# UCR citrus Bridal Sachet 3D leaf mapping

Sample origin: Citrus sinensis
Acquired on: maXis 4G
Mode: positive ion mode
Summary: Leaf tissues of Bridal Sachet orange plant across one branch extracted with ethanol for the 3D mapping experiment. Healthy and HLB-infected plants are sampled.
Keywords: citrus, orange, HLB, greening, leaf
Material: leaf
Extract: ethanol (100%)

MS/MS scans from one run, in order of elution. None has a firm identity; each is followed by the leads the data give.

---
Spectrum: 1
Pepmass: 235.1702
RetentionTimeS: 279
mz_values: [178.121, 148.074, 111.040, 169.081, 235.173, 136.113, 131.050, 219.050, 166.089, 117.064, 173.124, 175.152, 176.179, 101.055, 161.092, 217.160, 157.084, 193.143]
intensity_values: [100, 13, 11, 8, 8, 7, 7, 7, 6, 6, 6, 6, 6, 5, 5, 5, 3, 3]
Ion formula probably C15H23O2+. Another ion of the same compound would help confirm this. Some main peaks are unassigned, so the spectrum may be mixed.

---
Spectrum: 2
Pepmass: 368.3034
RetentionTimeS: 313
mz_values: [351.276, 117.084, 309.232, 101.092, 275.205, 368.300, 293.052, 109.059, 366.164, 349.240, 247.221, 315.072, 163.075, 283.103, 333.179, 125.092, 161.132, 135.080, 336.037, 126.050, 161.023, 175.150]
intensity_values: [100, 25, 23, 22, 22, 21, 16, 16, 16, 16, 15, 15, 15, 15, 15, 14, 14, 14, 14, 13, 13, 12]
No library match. No formula scored well. Precursor loses NH3 to 351.276. By mass alone: 161.132 C12H17+.

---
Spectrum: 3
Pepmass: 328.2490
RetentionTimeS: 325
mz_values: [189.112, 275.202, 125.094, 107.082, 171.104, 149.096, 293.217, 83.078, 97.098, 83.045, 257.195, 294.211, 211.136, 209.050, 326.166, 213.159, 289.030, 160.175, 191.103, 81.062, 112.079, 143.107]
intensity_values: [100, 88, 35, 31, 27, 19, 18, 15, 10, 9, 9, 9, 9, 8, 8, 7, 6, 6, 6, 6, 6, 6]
Ion formula probably C18H34NO4+.

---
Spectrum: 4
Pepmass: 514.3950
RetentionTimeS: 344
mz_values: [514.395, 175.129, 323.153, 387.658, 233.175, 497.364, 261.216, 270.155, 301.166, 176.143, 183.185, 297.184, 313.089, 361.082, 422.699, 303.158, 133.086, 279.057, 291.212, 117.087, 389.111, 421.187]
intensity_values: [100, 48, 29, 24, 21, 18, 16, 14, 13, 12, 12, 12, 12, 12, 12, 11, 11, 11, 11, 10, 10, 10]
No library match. No formula scored well. Precursor loses NH3 to 497.364. By mass alone: 133.086 C6H13O3+. Often a marker: 133.086 (polyethylene glycol unit); isomers are possible.

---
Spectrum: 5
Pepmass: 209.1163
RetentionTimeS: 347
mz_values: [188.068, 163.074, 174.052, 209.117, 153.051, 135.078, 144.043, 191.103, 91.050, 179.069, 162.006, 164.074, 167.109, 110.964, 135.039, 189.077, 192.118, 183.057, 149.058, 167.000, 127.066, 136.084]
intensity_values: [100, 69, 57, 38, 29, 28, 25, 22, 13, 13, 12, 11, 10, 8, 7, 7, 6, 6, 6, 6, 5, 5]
Ion formula probably C12H17O3+. The call may need more than this one scan. Some main peaks are unassigned, so the spectrum may be mixed.

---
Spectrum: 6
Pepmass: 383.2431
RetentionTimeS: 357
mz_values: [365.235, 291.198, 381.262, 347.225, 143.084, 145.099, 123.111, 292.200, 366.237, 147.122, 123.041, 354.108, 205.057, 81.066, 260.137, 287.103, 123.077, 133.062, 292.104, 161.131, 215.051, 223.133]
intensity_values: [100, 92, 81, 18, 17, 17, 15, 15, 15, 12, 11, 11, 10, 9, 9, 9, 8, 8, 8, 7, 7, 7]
Ion formula probably C21H35O6+. Another ion of the same compound would help confirm this.

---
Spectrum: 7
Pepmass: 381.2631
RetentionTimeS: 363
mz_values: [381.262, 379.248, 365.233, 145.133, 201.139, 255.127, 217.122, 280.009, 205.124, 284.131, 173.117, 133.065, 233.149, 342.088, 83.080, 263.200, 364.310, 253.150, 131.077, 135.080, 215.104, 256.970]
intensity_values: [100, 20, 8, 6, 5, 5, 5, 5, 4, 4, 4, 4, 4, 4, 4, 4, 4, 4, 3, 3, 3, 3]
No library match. Formula candidates: C22H37O5+ (score 0.10, explains 30%).

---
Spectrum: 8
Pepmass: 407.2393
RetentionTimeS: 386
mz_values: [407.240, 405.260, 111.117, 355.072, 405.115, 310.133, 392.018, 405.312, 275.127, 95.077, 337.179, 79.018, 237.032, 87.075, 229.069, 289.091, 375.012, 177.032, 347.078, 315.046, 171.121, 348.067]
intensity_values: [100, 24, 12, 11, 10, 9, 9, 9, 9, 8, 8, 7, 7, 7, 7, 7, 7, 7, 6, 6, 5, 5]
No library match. No formula scored well. By mass alone: 111.117 C8H15+, 79.018 C5H3O+.

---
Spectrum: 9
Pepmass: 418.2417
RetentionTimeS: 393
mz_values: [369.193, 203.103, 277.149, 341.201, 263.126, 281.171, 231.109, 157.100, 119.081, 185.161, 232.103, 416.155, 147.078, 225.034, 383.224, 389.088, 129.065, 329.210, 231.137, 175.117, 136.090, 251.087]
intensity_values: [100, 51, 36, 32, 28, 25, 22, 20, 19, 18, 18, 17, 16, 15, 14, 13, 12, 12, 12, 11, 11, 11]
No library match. No formula scored well. By mass alone: 157.100 C12H13+.

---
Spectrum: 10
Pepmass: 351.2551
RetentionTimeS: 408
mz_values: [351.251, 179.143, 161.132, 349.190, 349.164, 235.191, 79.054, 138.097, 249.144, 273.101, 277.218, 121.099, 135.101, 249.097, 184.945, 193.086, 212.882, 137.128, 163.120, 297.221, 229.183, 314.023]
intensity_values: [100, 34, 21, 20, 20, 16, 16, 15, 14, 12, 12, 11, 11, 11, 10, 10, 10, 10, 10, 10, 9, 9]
Ion formula probably C21H35O4+. This scan alone may not settle the call.

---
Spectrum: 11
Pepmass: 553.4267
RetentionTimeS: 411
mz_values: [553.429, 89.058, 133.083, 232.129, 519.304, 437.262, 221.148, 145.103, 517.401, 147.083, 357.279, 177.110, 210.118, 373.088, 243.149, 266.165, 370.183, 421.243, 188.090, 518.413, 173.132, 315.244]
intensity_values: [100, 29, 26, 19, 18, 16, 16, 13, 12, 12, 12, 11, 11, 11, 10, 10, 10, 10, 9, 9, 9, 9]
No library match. No formula scored well. Precursor loses 2 H2O to 517.401. By mass alone: 173.132 C13H17+.

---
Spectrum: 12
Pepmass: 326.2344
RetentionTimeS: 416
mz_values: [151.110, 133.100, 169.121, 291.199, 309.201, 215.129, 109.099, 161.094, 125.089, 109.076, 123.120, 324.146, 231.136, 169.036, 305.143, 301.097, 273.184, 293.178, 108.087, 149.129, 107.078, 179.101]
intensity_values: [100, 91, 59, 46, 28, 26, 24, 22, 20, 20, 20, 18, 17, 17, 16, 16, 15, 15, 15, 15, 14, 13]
Ion formula probably C18H32NO4+. Some main peaks are unassigned, so the spectrum may be mixed.

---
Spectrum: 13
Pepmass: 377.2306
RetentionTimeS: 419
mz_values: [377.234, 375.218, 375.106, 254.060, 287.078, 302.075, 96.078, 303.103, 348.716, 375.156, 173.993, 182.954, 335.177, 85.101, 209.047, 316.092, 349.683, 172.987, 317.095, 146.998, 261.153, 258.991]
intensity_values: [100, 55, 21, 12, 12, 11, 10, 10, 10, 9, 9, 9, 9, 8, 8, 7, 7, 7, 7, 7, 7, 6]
Ion formula probably C22H33O5+. Another ion of the same compound would help confirm this.

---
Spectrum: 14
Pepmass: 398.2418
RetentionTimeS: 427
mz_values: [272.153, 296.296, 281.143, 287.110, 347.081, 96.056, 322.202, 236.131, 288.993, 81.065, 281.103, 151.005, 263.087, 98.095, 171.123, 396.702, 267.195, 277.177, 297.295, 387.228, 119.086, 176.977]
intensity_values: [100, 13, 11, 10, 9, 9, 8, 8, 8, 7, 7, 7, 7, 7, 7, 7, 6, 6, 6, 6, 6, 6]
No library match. No formula scored well. By mass alone: 119.086 C9H11+, 98.095 C6H12N+.

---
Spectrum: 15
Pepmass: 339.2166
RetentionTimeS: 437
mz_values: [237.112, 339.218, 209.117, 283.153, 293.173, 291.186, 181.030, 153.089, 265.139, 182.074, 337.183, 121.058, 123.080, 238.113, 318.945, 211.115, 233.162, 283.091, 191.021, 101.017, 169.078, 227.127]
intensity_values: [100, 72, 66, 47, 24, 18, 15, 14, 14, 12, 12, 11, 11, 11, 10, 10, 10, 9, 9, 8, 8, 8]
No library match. Formula candidates: C19H31O5+ (score 0.43, explains 48%). Precursor loses C2H6O to 293.173, C4H8 to 283.153.

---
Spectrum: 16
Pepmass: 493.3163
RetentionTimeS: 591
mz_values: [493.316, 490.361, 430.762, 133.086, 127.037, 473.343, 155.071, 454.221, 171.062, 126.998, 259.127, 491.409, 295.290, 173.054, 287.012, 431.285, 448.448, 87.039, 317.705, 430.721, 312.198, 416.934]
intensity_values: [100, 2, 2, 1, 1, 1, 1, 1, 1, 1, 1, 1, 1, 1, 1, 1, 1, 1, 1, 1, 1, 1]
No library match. No formula scored well. By mass alone: 173.054 C6H9N2O4+, 133.086 C6H13O3+. Often a marker: 133.086 (polyethylene glycol unit); isomers are possible.
